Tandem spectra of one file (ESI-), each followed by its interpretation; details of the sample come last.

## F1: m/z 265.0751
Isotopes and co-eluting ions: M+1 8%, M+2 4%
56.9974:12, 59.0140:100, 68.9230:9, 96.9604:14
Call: Assigned ions: 96.9604 HO4S-, 59.0140 C2H3O2-, 56.9974 C2HO2-. Ion C10H17O6S-, likely [M-H]- of C10H18O6S; structure open. (p = 0.71). Eluted at 5.5 min. CE 77.

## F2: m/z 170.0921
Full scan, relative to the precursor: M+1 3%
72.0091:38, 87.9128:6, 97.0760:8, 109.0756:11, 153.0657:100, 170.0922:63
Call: Neutral losses: NH3 to 153.0657. Eluted at 5.6 min. CE 77.

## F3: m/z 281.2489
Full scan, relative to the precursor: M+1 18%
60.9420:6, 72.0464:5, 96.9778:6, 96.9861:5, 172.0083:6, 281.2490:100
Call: The ion is C18H33O2-. Eluted at 5.6 min. CE 77.

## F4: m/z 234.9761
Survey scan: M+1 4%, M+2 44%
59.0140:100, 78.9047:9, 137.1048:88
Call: Reads as inorganic or metal-containing ion. A better scan would help confirm this. (p = 0.78). Eluted at 5.6 min. CE 77.

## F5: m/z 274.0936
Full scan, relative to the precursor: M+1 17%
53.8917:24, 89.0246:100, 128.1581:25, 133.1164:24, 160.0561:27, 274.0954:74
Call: Candidate ion formulas, none certain: C11H16NO7- 0.28. Eluted at 5.6 min. CE 77.

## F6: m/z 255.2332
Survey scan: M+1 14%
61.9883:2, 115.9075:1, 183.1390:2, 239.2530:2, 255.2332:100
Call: The ion is C16H31O2-. Eluted at 5.6 min. CE 77.

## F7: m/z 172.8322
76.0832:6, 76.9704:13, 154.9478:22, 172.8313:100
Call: Reads as inorganic or metal-containing ion. A better scan would help confirm this. (p = 0.78). Eluted at 5.6 min. CE 77.

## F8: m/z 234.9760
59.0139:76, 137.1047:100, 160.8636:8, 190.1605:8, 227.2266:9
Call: Reads as inorganic or metal-containing ion. A better scan would help confirm this. (p = 0.78) The spectrum may be mixed. Eluted at 5.6 min. CE 77.

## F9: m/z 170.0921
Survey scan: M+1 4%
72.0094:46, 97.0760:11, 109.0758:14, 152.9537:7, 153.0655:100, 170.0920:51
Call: Neutral losses: NH3 to 153.0655. Eluted at 5.7 min. CE 77.

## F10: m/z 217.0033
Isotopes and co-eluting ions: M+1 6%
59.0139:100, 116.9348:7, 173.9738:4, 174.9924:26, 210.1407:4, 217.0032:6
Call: Neutral losses: C2H2O to 174.9924. Eluted at 5.7 min. CE 77.

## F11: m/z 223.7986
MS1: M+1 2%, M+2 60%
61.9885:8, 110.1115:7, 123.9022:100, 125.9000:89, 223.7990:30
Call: Reads as inorganic or metal-containing ion. (p = 0.80). Eluted at 5.7 min. CE 77.

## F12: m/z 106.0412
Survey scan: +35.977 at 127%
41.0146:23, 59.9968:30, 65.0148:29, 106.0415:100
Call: Ion C5H4N3-, likely [M-H]- of C5H5N3; structure open. (p = 0.94). Eluted at 5.7 min. CE 77.

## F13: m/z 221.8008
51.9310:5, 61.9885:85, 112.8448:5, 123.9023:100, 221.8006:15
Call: Reads as inorganic or metal-containing ion. (p = 0.65). Eluted at 5.7 min. CE 77.

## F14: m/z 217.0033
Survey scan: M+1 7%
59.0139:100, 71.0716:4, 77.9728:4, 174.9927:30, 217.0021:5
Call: Ion formula probably C4H9O8S-. Another ion of the same compound would help confirm this. (p = 0.61). Eluted at 5.8 min. CE 77.

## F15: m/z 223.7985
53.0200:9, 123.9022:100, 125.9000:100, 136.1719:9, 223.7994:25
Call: Reads as inorganic or metal-containing ion. (p = 0.65). Eluted at 5.8 min. CE 77.

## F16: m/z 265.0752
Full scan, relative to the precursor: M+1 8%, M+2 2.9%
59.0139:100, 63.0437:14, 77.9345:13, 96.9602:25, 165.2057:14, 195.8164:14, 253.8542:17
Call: Main product ions: 96.9602 HO4S-, 59.0139 C2H3O2-. Ion formula probably C10H17O6S-. (p = 0.68). Eluted at 5.8 min. CE 77.

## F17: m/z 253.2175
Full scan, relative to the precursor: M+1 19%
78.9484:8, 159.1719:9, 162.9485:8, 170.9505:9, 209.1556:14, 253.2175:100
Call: Ion C16H29O2-, likely [M-H]- of C16H30O2; structure open. Eluted at 5.8 min. CE 77.

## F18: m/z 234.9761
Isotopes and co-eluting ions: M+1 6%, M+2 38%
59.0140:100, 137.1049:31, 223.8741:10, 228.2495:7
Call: Reads as inorganic or metal-containing ion. A better scan would help confirm this. (p = 0.78). Eluted at 5.8 min. CE 77.

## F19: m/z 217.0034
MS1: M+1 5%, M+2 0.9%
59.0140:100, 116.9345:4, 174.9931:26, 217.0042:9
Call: Ion formula probably C4H9O8S-. Another ion of the same compound would help confirm this. (p = 0.56). Eluted at 5.8 min. CE 77.

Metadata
Mass spectrometer: Thermo Orbitrap Exploris 240
Sample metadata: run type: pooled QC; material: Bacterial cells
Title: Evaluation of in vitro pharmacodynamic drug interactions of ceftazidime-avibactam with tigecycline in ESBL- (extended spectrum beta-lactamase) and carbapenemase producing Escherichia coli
